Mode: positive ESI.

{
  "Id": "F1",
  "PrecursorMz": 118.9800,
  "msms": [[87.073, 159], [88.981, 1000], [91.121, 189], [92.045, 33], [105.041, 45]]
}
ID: Reads as inorganic or metal-containing ion. A better scan would help confirm this. Estimated probability 0.78. tR 11.7 min.

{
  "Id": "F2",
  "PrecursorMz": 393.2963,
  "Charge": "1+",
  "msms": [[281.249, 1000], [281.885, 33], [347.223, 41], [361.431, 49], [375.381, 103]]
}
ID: Best ion formula, uncertain: C22H42NaO4+. This ion alone may not settle the call. Estimated probability 0.75. tR 11.7 min.
Fragment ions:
- 281.249: C18H33O2+ loss of C4H9NaO2

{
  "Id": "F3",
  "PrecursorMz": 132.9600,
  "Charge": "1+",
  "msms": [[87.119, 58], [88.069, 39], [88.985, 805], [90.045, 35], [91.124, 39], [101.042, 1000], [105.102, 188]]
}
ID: Reads as inorganic or metal-containing ion. A better scan would help confirm this. Estimated probability 0.78. tR 11.7 min.

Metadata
Organism: Homo sapiens
Mass spectrometer: LTQ Orbitrap Velos (Thermo Scientific)
Sample metadata: material: maternal plasma
Title: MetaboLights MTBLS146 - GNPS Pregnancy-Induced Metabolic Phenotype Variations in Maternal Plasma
